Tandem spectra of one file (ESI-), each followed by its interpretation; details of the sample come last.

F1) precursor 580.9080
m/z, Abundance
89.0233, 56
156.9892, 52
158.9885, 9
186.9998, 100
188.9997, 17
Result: Small ions: 89.0233 C3H5O3-. Commonly read as 89.0233 (lactate), though other structures fit. Candidate ion formulas, none certain: C18H10ClO16S2- (score 0.11, explains 95%). Retention time: 240 s.

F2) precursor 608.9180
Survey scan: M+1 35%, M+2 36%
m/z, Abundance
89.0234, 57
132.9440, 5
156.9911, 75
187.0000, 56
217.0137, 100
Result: Small ions: 89.0234 C3H5O3-. Commonly read as 89.0234 (lactate), though other structures fit. Candidate ion formulas, none certain: C14H11O23P2- (score 0.15, explains 84%). Retention time: 238 s.

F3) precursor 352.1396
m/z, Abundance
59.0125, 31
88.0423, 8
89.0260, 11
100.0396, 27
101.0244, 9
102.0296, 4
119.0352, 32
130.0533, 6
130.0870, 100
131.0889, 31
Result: Tentative composition C17H22NO7-. The spectrum may be mixed. Retention time: 258 s.
Assigned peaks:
- 100.0396: C4H6NO2-
- 101.0244: C4H5O3-
- 119.0352: C4H7O4-
- 130.0870: C6H12NO2-

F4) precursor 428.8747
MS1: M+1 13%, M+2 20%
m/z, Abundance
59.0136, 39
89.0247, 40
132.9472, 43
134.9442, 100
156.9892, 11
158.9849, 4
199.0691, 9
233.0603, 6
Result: Small ions: 89.0247 C3H5O3-, 59.0136 C2H3O2-. Commonly read as 89.0247 (lactate), though other structures fit. Retention time: 241 s.

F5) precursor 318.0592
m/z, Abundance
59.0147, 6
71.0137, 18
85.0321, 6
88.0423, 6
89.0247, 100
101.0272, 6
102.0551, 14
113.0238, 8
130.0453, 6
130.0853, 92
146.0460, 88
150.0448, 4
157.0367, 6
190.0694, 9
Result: Small ions: 113.0238 C5H5O3-, 102.0551 C4H8NO2-, 89.0247 C3H5O3-, 71.0137 C3H3O2-, 59.0147 C2H3O2-. Commonly read as 89.0247 (lactate), though other structures fit. The spectrum may be mixed. Retention time: 257 s.

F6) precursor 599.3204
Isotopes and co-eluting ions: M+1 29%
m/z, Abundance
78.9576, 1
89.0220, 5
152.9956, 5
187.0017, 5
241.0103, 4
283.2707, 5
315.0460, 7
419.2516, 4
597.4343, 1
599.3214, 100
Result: Ion formula C27H52O12P-; adduct and structure open. Retention time: 242 s.

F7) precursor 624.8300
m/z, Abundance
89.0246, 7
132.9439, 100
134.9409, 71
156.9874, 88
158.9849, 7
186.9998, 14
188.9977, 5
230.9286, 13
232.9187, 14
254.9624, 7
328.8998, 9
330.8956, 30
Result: Reads as inorganic or metal-containing ion. Retention time: 245 s.

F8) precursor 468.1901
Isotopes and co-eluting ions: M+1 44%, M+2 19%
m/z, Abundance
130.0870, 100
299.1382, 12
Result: Candidate ion formulas, none certain: C19H34NO10S- (score 0.12, explains 100%). Retention time: 255 s.

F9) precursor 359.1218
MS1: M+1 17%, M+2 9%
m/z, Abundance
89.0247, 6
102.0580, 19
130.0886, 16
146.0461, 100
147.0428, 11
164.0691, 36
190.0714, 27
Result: Small ions: 89.0247 C3H5O3-. Retention time: 255 s.

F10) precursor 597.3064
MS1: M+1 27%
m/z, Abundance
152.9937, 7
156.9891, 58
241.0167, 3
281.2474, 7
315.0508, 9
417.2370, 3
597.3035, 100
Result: Ion formula C27H50O12P-; adduct and structure open. A better scan would help confirm this. Retention time: 243 s.

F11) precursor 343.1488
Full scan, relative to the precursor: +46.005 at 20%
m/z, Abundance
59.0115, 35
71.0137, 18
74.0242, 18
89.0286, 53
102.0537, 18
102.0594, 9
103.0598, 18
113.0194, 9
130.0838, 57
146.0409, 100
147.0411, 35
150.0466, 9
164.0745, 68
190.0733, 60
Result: Small ions: 74.0242 C2H4NO2-, 71.0137 C3H3O2-. Commonly read as 74.0242 (glycinate), though other structures fit. Retention time: 258 s.

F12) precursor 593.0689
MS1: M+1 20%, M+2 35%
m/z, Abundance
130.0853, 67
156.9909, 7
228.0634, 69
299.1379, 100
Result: Candidate ion formulas, none certain: C19H23N4O14P2- (score 0.33, explains 100%). Retention time: 253 s.

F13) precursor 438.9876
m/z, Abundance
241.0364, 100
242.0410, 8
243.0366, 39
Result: Candidate ion formulas, none certain: C11H13N4O9P2S- (score 0.27, explains 88%). Retention time: 249 s.

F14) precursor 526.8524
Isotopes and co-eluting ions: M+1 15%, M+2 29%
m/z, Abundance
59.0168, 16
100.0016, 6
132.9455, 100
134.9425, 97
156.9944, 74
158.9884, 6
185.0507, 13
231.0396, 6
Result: Reads as inorganic or metal-containing ion. Retention time: 243 s.

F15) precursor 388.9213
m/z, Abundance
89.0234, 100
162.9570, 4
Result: Small ions: 89.0234 C3H5O3-. Commonly read as 89.0234 (lactate), though other structures fit. Candidate ion formulas, none certain: C12H8BrCl2N4O2- (score 0.13, explains 75%). Retention time: 238 s.

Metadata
Organism: Homo sapiens
Mass spectrometer: ABI Sciex 6600 TripleTOF
Sample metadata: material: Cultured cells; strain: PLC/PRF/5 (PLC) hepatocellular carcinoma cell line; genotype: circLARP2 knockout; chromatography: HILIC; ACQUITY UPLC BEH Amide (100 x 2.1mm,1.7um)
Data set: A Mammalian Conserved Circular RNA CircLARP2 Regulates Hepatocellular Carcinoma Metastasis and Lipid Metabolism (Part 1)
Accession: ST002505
